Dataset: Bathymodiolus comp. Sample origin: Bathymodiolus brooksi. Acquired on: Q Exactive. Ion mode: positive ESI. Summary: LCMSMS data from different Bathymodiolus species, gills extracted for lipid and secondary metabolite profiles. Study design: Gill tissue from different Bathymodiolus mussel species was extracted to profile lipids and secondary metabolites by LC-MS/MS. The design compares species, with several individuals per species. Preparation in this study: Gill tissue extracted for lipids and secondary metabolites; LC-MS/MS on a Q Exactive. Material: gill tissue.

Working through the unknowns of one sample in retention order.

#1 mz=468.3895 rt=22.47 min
57.0707:28[C4H9+] 59.0499:9[C3H7O+] 69.0706:3 71.0862:24[C5H11+] 73.0655:4 85.1018:20[C6H13+] 89.0602:100 99.1175:4 101.0600:34[C5H9O2+] 102.0637:3 104.1073:52 117.0913:3 133.0859:49 177.1127:9 184.0737:10 315.1294:9 315.1637:24 329.1722:3 353.1720:3
Annotation: Tentative composition C24H54NO7+. Likely class: Organooxygen compounds.

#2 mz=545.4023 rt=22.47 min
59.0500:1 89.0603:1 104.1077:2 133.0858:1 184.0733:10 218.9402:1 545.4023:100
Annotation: Low-mass fragments fit 104.1077 C5H14NO+, 89.0603 C4H9O2+.

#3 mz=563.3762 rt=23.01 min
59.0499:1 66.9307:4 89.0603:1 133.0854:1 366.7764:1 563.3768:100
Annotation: Ion formula C27H56NaO10+; adduct and structure open. Another ion of the same compound would help confirm this.

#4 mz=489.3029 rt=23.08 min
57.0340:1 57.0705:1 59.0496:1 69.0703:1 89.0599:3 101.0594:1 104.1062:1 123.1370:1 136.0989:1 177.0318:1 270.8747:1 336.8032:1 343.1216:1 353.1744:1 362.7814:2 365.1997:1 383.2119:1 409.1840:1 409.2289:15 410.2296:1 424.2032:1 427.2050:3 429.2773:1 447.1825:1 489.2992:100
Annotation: Low-mass fragments fit 89.0599 C4H9O2+, 69.0703 C5H9+, 59.0496 C3H7O+, 57.0705 C4H9+.

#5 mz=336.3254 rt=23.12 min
55.0548:5[C4H7+] 56.0501:5[C3H6N+] 57.0706:9[C4H9+] 59.0499:8[C3H7O+] 67.0547:5[C5H7+] 69.0705:8[C5H9+] 71.0859:5[C5H11+] 81.0704:10[C6H9+] 83.0859:7[C6H11+] 85.1015:5[C6H13+] 87.0443:4 89.0601:13 93.0699:5[C7H9+] 95.0859:11[C7H11+] 107.0856:4[C8H11+] 109.1014:7[C8H13+] 121.1012:5[C9H13+] 135.1167:7[C10H15+] 151.0963:6 238.2158:7 274.1930:7 275.1962:6 276.1905:6 298.8710:4 306.3152:12 318.3140:12 326.8334:4 336.3253:100[C22H42NO+ (precursor)]
Annotation: Tentative composition C22H42NO+.

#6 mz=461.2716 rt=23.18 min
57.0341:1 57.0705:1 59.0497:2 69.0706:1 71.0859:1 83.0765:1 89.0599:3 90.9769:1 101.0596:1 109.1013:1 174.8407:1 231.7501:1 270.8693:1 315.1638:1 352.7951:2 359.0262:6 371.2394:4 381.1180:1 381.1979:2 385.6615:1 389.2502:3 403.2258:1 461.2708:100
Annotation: C21H42NaO9+; most likely C21H42O9 as [M+Na]+. No structure assigned.

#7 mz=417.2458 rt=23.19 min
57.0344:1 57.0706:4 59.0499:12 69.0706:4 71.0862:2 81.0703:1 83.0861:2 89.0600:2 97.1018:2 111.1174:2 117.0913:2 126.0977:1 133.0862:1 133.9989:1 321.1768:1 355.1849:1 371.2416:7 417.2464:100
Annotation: Mass differences fit CH2O2 to 371.2416. Low-mass fragments fit 133.0862 C6H13O3+, 117.0913 C6H13O2+, 111.1174 C8H15+, 97.1018 C7H13+, 89.0600 C4H9O2+, 83.0861 C6H11+, 81.0703 C6H9+, 71.0862 C5H11+, 69.0706 C5H9+.

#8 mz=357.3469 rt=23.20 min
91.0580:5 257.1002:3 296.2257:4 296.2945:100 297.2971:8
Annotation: Tentative composition C21H45N2O2+.

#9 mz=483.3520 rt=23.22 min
57.0342:11[C3H5O+] 59.0499:100[C3H7O+] 71.0860:3 89.0602:8[C4H9O2+] 101.0600:19[C5H9O2+] 104.1073:4 117.0912:23[C6H13O2+] 133.0857:4[C6H13O3+]
Annotation: Tentatively PPG (8), CC(O)COC(C)COC(C)COC(C)COC(C)COC(C)COC(C)COC(C)CO (C24H50O9, [M+H]+).
Possible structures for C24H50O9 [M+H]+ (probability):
  PPG (8), CC(O)COC(C)COC(C)COC(C)COC(C)COC(C)COC(C)COC(C)CO 58%
  none of these 42%

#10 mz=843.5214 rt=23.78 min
66.8891:11 76.0119:1 79.0427:1[C5H5N+•] 86.0965:1[C5H12N+] 104.1075:5[C5H14NO+] 305.1932:1 380.1405:1[C11H26NO13+] 383.1898:1[C26H25NO2+•] 711.4800:7[C38H67N2O10+] 790.7542:1 843.5219:100[C43H75N2O14+ (precursor)]
Annotation: Tentative composition C43H75N2O14+. A better scan would help confirm this.
Possible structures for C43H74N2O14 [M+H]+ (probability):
  Spiramycin, COC1C(O)CC(=O)OC(C)CC=CC=CC(OC2CCC(N(C)C)C(C)O2)C(C)CC(CC=O)C1OC1OC(C)C(OC2CC(C)(O)C(O)C(C)O2)C(N(C)C)C1O 11%
  none of these 89%

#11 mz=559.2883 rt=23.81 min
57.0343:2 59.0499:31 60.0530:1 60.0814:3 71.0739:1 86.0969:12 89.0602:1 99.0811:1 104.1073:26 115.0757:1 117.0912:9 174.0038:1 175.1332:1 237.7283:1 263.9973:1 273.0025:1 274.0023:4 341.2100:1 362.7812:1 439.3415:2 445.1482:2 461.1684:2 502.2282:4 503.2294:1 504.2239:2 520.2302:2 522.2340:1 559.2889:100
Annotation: Low-mass fragments fit 117.0912 C6H13O2+, 104.1073 C5H14NO+, 86.0969 C5H12N+, 60.0814 C3H10N+.

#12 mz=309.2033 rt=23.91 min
57.0343:7[C3H5O+] 57.0705:3[C4H9+] 59.0499:76[C3H7O+] 95.0857:2 107.0493:4[C7H7O+] 111.0416:5[C4H8NaO2+] 111.1169:3 117.0913:12[C6H13O2+] 181.0858:6 221.1507:7 294.8356:8 309.2032:100[C16H30NaO4+ (precursor)]
Annotation: Tentatively 2,2,4-Trimethyl-1,3-pentadienol diisobutyrate, CC(C)C(=O)OCC(C)(C)C(OC(=O)C(C)C)C(C)C (C16H30O4, [M+Na]+).
Possible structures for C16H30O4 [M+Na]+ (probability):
  2,2,4-Trimethyl-1,3-pentadienol diisobutyrate, CC(C)C(=O)OCC(C)(C)C(OC(=O)C(C)C)C(C)C 52%
  none of these 48%

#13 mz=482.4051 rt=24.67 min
57.0343:10[C3H5O+] 57.0706:7[C4H9+] 59.0499:90[C3H7O+] 71.0861:6[C5H11+] 89.0602:100 101.0599:8[C5H9O2+] 104.1070:7 117.0911:21[C6H13O2+] 133.0858:63 177.1123:14 195.1234:3 239.1482:5 283.1744:13
Annotation: C25H56NO7+; most likely C25H52O7 as [M+NH4]+. No structure assigned.
Possible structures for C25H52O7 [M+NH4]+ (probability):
  CCCCCCCCCCCCCOCCOCCOCCOCCOCCOCCO 18%
  CCCCCCCCCCCC(C)OCCOCCOCCOCCOCCOCCO (in silico) 5%
  CCCCCCCCCCCCOCC(C)OCCOCCOCCOCCOCCO (in silico) 3%
  none of these 74%

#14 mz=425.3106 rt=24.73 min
57.0343:8[C3H5O+] 57.0707:4[C4H9+] 59.0499:100[C3H7O+] 67.0406:4 89.0602:10[C4H9O2+ (*COC(C)CO)] 101.0600:16[C5H9O2+] 115.0755:3 117.0911:22[C6H13O2+] 133.0857:4 175.1328:3 266.2473:5 284.2591:4 365.1941:8
Annotation: Likely PPG (7), CC(O)COC(C)COC(C)COC(C)COC(C)COC(C)COC(C)CO (C21H44O8, [M+H]+).
Possible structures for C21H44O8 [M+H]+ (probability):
  PPG (7), CC(O)COC(C)COC(C)COC(C)COC(C)COC(C)COC(C)CO 71%
  none of these 29%

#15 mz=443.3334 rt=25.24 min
57.0342:2[C3H5O+] 59.0499:33[C3H7O+] 73.0290:1 81.0704:1 89.0601:1 90.9772:2 115.0757:1 117.0912:10[C6H13O2+] 139.0155:2 175.1331:3[C9H19O3+] 343.1719:1 443.3344:100[C23H48NaO6+ (precursor)]
Annotation: Tentative composition C23H48NaO6+.
Possible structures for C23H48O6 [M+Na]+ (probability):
  CCCCCCCCOC(C)COC(C)COC(C)COC(C)COC(C)CO 9%
  CCCCCCCCOCC(C)OCC(C)OCC(C)OCC(C)OCC(C)O (in silico) 7%
  CCCCOCC(C)OCC(C)OCC(C)OCC(C)OCC(C)OCCCC 4%
  none of these 80%
